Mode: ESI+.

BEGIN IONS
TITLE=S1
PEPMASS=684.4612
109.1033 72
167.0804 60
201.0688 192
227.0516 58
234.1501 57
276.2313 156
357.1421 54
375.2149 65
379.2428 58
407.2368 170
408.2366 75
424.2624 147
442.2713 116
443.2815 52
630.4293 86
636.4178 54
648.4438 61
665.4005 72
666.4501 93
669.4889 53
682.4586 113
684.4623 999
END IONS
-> Best ion formula, uncertain: C37H67NO8P+. (p = 0.54). RT 4.3 min.
Assigned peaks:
m/z 234.1501 C14H20NO2+
m/z 276.2313 C18H30NO+
m/z 407.2368 C23H36O4P+
m/z 424.2624 C23H39NO4P+
m/z 442.2713 C23H41NO5P+
m/z 443.2815 C23H42NO5P+•
m/z 630.4293 C37H61NO5P+
m/z 636.4178 C36H61O7P+•
m/z 666.4501 C37H65NO7P+

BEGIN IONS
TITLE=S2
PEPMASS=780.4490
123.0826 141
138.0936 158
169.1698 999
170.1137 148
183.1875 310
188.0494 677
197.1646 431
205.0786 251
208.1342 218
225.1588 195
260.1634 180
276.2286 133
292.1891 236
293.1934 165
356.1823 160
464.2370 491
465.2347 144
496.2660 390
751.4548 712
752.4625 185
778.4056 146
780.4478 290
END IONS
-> Low-mass fragments fit 169.1698 C10H21N2+. RT 4.3 min.

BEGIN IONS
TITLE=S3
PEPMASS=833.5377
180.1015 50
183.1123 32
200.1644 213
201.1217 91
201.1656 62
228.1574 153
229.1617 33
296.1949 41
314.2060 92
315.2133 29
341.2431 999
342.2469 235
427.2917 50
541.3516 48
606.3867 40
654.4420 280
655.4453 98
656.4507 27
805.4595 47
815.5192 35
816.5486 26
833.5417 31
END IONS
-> Likely formula C43H72N6O10 ([M+H]+, ion C43H73N6O10+). Likely class: Carboxylic acids and derivatives. (p = 0.86). RT 4.4 min.
Assigned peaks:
m/z 180.1015 C10H14NO2+
m/z 200.1644 C11H22NO2+
m/z 833.5417 C43H73N6O10+ (precursor)

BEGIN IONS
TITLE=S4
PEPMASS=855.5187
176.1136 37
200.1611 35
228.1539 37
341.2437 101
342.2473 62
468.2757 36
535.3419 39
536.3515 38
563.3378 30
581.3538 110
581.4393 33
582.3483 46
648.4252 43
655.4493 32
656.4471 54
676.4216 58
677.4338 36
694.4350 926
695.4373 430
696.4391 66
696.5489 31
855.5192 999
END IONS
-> Likely formula C43H72N6O10 ([M+Na]+, ion C43H72N6NaO10+). This ion alone may not settle the call. (p = 0.81). RT 4.4 min.
Assigned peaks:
m/z 176.1136 C5H14N5O2+
m/z 342.2473 C14H33N5NaO3+
m/z 855.5192 C43H72N6NaO10+ (precursor)

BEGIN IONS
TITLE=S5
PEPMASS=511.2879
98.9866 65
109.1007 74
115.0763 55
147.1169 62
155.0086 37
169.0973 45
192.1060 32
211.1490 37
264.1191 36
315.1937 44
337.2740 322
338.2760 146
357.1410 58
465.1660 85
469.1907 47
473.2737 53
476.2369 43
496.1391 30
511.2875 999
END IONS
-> Best ion formula, uncertain: C25H44NaO9+. This ion alone may not settle the call. (p = 0.71). RT 4.4 min.
Assigned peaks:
m/z 109.1007 C8H13+
m/z 115.0763 C6H11O2+
m/z 147.1169 C11H15+
m/z 211.1490 C16H19+
m/z 315.1937 C18H28NaO3+
m/z 337.2740 C21H37O3+
m/z 511.2875 C25H44NaO9+ (precursor)

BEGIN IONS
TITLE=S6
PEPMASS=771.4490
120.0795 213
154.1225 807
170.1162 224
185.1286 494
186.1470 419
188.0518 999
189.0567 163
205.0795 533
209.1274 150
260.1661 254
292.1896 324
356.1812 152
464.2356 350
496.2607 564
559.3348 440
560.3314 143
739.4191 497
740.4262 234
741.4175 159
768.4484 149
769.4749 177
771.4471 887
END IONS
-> Neutral losses: CH4O to 739.4191. RT 4.6 min.

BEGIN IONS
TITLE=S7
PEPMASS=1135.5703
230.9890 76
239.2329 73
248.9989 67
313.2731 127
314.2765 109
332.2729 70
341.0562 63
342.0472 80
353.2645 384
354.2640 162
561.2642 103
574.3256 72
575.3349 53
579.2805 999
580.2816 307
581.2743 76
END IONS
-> Best ion formula, uncertain: C50H96NaO22S2+. Much of the strong signal is not assigned to this ion. RT 4.6 min.

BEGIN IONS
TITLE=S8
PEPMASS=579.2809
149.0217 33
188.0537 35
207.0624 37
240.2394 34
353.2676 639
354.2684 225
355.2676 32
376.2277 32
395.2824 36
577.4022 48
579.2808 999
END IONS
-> Likely the lipid SQMG 16:0 (C25H48O11S, [M+Na]+). (p = 0.72). RT 4.7 min.
Assigned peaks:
m/z 355.2676 C21H39O2S+
m/z 395.2824 C20H43O5S+
m/z 579.2808 C25H48NaO11S+ (precursor)

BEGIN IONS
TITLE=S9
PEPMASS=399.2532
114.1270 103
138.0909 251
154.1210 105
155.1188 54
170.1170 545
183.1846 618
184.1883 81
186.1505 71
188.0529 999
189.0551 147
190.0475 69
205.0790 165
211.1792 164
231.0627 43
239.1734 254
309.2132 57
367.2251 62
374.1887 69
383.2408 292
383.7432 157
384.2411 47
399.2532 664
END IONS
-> Low-mass fragments fit 155.1188 C8H15N2O+, 114.1270 C7H16N+. RT 4.9 min.

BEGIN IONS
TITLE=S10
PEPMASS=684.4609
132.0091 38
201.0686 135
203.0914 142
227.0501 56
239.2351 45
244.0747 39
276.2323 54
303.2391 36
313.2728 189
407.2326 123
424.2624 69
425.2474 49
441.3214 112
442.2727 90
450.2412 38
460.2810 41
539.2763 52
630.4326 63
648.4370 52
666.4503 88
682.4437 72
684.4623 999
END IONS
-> Neutral losses: H2O to 666.4503, 2 H2O to 648.4370. RT 4.9 min.

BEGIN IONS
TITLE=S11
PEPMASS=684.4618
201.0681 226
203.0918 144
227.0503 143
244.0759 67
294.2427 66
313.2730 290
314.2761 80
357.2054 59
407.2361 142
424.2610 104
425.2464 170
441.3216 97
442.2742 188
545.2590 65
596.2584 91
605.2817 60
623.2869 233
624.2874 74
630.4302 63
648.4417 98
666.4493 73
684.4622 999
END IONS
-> Neutral losses: H2O to 666.4493, 2 H2O to 648.4417, 3 H2O to 630.4302. RT 4.9 min.

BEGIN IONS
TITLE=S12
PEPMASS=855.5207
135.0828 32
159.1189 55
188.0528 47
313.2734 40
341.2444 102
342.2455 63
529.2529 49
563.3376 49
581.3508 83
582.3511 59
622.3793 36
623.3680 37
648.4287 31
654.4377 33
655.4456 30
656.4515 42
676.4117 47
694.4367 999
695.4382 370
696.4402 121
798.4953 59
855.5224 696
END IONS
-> Likely formula C43H72N6O10 ([M+Na]+, ion C43H72N6NaO10+). This ion alone may not settle the call. (p = 0.81). RT 4.9 min.
Assigned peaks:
m/z 188.0528 C5H11NNaO5+
m/z 342.2455 C14H33N5NaO3+
m/z 855.5224 C43H72N6NaO10+ (precursor)

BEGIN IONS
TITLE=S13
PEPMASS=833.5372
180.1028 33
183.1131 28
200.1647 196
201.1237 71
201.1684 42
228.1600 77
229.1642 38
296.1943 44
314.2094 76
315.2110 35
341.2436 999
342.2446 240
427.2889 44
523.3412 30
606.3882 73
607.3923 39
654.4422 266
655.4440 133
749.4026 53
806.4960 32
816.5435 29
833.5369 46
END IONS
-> Likely formula C43H72N6O10 ([M+H]+, ion C43H73N6O10+). Likely class: Carboxylic acids and derivatives. (p = 0.86). RT 5.0 min.
Assigned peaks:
m/z 200.1647 C11H22NO2+
m/z 201.1237 C9H17N2O3+
m/z 228.1600 C12H22NO3+
m/z 606.3882 C31H52N5O7+
m/z 654.4422 C33H60N5O8+
m/z 833.5369 C43H73N6O10+ (precursor)

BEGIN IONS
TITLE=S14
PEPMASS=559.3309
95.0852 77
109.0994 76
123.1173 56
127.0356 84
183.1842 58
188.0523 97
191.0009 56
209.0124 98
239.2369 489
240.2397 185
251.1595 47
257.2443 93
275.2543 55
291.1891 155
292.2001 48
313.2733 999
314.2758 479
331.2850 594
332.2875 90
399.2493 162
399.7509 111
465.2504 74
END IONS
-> Low-mass fragments fit 123.1173 C9H15+, 95.0852 C7H11+. RT 5.0 min.

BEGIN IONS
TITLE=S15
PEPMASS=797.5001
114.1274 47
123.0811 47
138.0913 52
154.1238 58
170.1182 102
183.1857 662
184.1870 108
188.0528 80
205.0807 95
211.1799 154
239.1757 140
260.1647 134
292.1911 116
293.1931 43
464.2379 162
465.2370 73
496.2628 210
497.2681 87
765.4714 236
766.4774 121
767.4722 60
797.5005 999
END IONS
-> Neutral losses: CH4O to 765.4714. Low-mass fragments fit 170.1182 C9H16NO2+, 123.0811 C8H11O+, 114.1274 C7H16N+. RT 5.0 min.

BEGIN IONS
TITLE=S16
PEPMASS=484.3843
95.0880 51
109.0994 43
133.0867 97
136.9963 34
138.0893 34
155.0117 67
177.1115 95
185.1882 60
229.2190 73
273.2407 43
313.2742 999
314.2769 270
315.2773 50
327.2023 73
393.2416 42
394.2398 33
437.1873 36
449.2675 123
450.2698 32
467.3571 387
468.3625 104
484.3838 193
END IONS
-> Neutral losses: NH3 to 467.3571. Low-mass fragments fit 133.0867 C6H13O3+. RT 5.0 min.

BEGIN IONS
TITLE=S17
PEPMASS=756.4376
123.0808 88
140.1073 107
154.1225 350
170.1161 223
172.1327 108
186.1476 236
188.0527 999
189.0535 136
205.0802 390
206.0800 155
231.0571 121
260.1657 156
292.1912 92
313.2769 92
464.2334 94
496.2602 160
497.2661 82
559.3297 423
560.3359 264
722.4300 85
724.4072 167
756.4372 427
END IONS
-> Likely formula C40H61N5O7S ([M+H]+, ion C40H62N5O7S+). (p = 0.77). RT 5.2 min.
Assigned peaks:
m/z 123.0808 C8H11O+
m/z 140.1073 C8H14NO+
m/z 154.1225 C9H16NO+
m/z 172.1327 C9H18NO2+
m/z 188.0527 C11H10NS+
m/z 205.0802 C11H13N2S+
m/z 206.0800 C11H12NO3+
m/z 260.1657 C16H22NO2+
m/z 292.1912 C17H26NO3+
m/z 724.4072 C39H58N5O6S+
m/z 756.4372 C40H62N5O7S+ (precursor)

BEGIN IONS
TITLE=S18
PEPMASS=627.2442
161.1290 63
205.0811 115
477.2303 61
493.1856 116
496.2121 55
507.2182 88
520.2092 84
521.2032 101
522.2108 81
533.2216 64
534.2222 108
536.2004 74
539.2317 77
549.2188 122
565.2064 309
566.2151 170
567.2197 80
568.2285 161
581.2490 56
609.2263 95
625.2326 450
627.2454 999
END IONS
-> Best ion formula, uncertain: C34H35N4O8+. This scan alone may not settle the call. (p = 0.86). RT 5.2 min.
Assigned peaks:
m/z 161.1290 C7H17N2O2+
m/z 205.0811 C7H13N2O5+
m/z 477.2303 C30H29N4O2+
m/z 496.2121 C31H30NO5+
m/z 522.2108 C29H32NO8+
m/z 533.2216 C32H29N4O4+
m/z 534.2222 C29H32N3O7+
m/z 536.2004 C28H30N3O8+
m/z 539.2317 C31H31N4O5+
m/z 565.2064 C32H29N4O6+
m/z 568.2285 C32H32N4O6+•
m/z 627.2454 C34H35N4O8+ (precursor)

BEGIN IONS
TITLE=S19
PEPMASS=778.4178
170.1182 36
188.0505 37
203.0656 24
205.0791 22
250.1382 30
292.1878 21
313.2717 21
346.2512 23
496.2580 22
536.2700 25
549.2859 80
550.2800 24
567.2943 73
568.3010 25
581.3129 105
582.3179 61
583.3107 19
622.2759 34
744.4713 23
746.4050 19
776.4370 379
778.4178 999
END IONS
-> Best ion formula, uncertain: C40H61N5NaO7S+. This ion alone may not settle the call. RT 5.2 min.

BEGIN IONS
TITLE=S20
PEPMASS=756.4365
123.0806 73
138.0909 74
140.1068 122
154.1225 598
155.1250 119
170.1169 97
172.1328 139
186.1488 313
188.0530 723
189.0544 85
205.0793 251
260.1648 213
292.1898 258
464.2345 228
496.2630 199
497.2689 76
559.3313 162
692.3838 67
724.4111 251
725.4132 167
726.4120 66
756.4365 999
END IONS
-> Likely formula C40H61N5O7S ([M+H]+, ion C40H62N5O7S+). (p = 0.80). RT 5.2 min.
Assigned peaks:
m/z 123.0806 C8H11O+
m/z 138.0909 C8H12NO+
m/z 140.1068 C8H14NO+
m/z 154.1225 C9H16NO+
m/z 170.1169 C9H16NO2+
m/z 172.1328 C9H18NO2+
m/z 186.1488 C10H20NO2+
m/z 188.0530 C11H10NS+
m/z 205.0793 C11H13N2S+
m/z 260.1648 C16H22NO2+
m/z 292.1898 C17H26NO3+
m/z 496.2630 C28H38N3O3S+
m/z 692.3838 C38H54N5O5S+
m/z 724.4111 C39H58N5O6S+
m/z 725.4132 C39H59N5O6S+•
m/z 756.4365 C40H62N5O7S+ (precursor)

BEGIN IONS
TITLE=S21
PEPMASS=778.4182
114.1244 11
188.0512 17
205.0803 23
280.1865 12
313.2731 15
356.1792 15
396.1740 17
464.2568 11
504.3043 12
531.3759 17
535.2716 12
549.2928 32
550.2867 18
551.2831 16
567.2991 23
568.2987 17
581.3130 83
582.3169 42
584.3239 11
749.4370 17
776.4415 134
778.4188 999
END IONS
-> Likely formula C40H61N5O7S ([M+Na]+, ion C40H61N5NaO7S+). This ion alone may not settle the call. (p = 0.75). RT 5.2 min.
Assigned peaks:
m/z 313.2731 C19H37O3+
m/z 778.4188 C40H61N5NaO7S+ (precursor)

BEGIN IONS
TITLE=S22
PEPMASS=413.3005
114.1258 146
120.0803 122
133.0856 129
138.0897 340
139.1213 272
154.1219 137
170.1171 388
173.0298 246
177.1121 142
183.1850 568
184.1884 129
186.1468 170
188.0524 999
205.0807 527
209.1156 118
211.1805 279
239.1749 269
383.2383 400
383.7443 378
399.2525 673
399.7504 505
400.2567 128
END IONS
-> Ion formula C22H41N2O5+; adduct and structure open. This ion alone may not settle the call. Much of the strong signal is not assigned to this ion. RT 5.3 min.

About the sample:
Sample origin: Cyanobacteria
MS platform: maXis
Study: Cyanobacteria Plate 32 33 34
Repository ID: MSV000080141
